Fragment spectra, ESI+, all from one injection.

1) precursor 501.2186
102.0548, 3022 C4H8NO2+ | 129.0646, 356 | 130.0491, 2773 C5H8NO3+ | 141.0645, 272 | 148.0596, 3735 C5H10NO4+ | 152.1055, 245 | 167.0816, 335 | 195.0751, 1224 C9H11N2O3+ |
197.1275, 10000 C10H17N2O2+ | 198.1302, 1292 | 213.0853, 1414 C9H13N2O4+ | 223.0694, 334 | 225.1220, 2151 C11H17N2O3+ | 226.1238, 350 | 241.0819, 6338 | 242.0845, 613 |
245.1078, 252 | 259.0917, 7168 C10H15N2O6+ | 260.0975, 799 | 277.1013, 408 C10H17N2O7+ | 326.1655, 248 | 354.1647, 590 C16H24N3O6+
Result: Likely formula C21H32N4O10 ([M+H]+, ion C21H33N4O10+). Class: Polypeptides. Elutes at 5.5 min.
Structure candidates for C21H32N4O10 [M+H]+, most likely first: CC(C)CC(NC(=O)C1CCC(=O)N1)C(=O)NC(CCC(=O)O)C(=O)NC(CCC(=O)O)C(=O)O (in silico) 0.08; CCC(C)C(NC(=O)C1CCC(=O)N1)C(=O)NC(CCC(=O)O)C(=O)NC(CCC(=O)O)C(=O)O (in silico) 0.07; not listed 0.85

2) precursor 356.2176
98.1016, 767 | 99.0581, 573 | 103.0379, 648 C4H7O3+ | 129.0661, 1854 | 132.0838, 596 | 132.1007, 1549 C6H14NO2+ | 133.0679, 588 | 139.0810, 566 |
150.0728, 715 | 153.1389, 611 | 154.1595, 2234 | 181.0787, 945 | 197.1269, 10000 C10H17N2O2+ | 197.1647, 1660 | 198.1356, 819 | 199.0867, 1660 |
208.0965, 648 C11H14NO3+ | 211.1796, 1288 C12H23N2O+ | 217.1292, 618 | 229.1556, 2227 C14H19N3+• | 239.1676, 603 | 243.1713, 2903 C15H21N3+•
Result: Ion formula probably C17H30N3O5+. Elutes at 5.6 min.

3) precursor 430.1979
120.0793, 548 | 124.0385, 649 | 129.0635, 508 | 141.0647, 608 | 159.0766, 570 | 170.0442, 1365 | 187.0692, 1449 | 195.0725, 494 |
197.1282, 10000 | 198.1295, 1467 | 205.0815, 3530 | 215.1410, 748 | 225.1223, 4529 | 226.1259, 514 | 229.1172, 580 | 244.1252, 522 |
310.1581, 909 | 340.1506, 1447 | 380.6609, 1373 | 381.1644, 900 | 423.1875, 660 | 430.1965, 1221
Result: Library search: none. Formula: undetermined. By mass alone: 141.0647 C6H9N2O2+, 124.0385 C6H6NO2+, 120.0793 C8H10N+. Elutes at 5.5 min.

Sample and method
Species: Cutibacterium acnes
Instrument: maXis
This injection: extract: methanol-water (4:1); medium: BHI broth, anaerobic; time: day 9; treatment: monoculture; material: culture supernatant; strain: KPA171202
Title: C.acnes and S.aureus BHI coculture
